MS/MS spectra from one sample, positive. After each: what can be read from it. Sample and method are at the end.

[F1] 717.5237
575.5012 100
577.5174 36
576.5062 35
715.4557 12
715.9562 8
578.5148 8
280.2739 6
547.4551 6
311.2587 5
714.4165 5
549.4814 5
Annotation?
Candidate ion formulas, none certain: C43H74O6P+ (80% of fragment height). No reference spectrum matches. RT 380 s.

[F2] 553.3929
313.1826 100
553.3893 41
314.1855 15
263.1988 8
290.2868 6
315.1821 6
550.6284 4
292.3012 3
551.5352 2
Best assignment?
Ion C30H58NaO5S+, likely [M+Na]+ of C30H58O5S; structure open. (p = 0.70). RT 408 s.
Chance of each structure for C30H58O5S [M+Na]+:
  Didodecyl 3,3'-sulphinylbispropionate, CCCCCCCCCCCCOC(=O)CC[S+]([O-])CCC(=O)OCCCCCCCCCCCC: 0.37
  not listed: 0.63

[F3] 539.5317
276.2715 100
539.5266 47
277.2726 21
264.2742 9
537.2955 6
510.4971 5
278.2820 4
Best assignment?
Candidate ion formulas, none certain: C37H67N2+ (49% of fragment height). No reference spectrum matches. RT 336 s.

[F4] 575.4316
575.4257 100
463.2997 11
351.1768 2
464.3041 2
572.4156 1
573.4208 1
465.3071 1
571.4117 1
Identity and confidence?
Ion C33H60NaO6+, likely [M+Na]+ of C33H60O6; structure open. This scan alone may not settle the call. (p = 0.71). RT 426 s.
Chance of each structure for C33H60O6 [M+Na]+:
  tris(2-ethylhexyl) cyclohexane-1,2,4-tricarboxylate, CCCCC(CC)COC(=O)C1CCC(C(=O)OCC(CC)CCCC)C(C(=O)OCC(CC)CCCC)C1: 0.19
  tris(2-ethylhexyl) cyclohexane-1,3,5-tricarboxylate, CCCCC(CC)COC(=O)C1CC(C(=O)OCC(CC)CCCC)CC(C(=O)OCC(CC)CCCC)C1: 0.06
  not listed: 0.75

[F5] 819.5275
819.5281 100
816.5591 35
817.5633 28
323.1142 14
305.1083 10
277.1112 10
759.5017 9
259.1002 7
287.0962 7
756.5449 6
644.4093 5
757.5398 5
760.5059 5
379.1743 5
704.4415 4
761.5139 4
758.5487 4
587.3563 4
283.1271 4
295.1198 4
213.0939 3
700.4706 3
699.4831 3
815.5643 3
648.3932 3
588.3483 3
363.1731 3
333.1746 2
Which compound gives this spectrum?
Losses from the precursor: C2H4O2 to 759.5017. Tentative composition C44H76NaO12+. This scan alone may not settle the call. RT 397 s.

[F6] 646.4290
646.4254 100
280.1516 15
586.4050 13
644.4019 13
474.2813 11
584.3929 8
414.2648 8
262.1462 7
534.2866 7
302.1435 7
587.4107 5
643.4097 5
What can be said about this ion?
Losses from the precursor: C2H4O2 to 586.4050. Ion C35H61NNaO8+, likely [M+Na]+ of C35H61NO8; structure open. This scan alone may not settle the call. (p = 0.73). RT 344 s.

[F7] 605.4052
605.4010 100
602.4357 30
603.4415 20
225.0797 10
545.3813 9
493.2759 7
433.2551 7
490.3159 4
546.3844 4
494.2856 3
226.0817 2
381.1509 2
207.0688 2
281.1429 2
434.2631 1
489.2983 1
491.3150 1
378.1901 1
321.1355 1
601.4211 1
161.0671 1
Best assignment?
Losses from the precursor: C2H4O2 to 545.3813. Tentative composition C33H58NaO8+. RT 382 s.

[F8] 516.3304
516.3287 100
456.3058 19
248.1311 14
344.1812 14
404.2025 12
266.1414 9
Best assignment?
Losses from the precursor: C2H4O2 to 456.3058. Ion C28H47NNaO6+, likely [M+Na]+ of C28H47NO6; structure open. This scan alone may not settle the call. (p = 0.83). RT 287 s.

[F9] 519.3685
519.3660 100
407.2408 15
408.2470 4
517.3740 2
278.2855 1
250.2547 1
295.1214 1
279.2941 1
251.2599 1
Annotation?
Ion C29H52NaO6+, likely [M+Na]+ of C29H52O6; structure open. (p = 0.81). RT 385 s.

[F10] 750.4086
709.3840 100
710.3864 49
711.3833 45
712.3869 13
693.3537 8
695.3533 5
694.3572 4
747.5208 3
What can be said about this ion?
Candidate ion formulas, none certain: C39H60NO13+ (85% of fragment height). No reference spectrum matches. RT 564 s.

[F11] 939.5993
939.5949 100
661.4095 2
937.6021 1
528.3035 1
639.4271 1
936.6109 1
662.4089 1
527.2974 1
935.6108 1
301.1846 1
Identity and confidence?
Tentatively CC(C)(C)c1cc(CCC(=O)OCC(CO)(COC(=O)CCc2cc(C(C)(C)C)c(O)c(C(C)(C)C)c2)COC(=O)CCc2cc(C(C)(C)C)c(O)c(C(C)(C)C)c2)cc(C(C)(C)C)c1O (C56H84O10, [M+Na]+). (p = 0.60). RT 371 s.

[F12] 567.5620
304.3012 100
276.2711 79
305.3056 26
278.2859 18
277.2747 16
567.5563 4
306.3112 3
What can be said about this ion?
Candidate ion formulas, none certain: C39H71N2+ (92% of fragment height). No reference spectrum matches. RT 438 s.

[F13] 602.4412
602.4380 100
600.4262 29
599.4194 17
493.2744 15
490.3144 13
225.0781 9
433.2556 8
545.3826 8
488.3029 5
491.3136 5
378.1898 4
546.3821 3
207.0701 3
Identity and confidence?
Tentative composition C34H61NNaO6+. RT 383 s.

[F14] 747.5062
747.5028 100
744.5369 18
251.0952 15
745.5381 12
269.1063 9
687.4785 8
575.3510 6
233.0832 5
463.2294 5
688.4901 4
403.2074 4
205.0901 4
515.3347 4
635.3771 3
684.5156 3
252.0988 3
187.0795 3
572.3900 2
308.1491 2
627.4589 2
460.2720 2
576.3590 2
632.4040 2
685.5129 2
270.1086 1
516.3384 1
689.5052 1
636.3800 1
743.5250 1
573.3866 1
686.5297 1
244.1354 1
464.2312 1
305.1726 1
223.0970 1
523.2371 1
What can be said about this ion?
Losses from the precursor: C2H4O2 to 687.4785. Tentative composition C41H72NaO10+. RT 408 s.

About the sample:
Sample origin: Pseudomonas fluorescens
MS platform: micrOTOF-Q II
Material: bacterial culture extract
Method: micrOTOF-Q II
Dataset: 370 UK Pseudomonas
MassIVE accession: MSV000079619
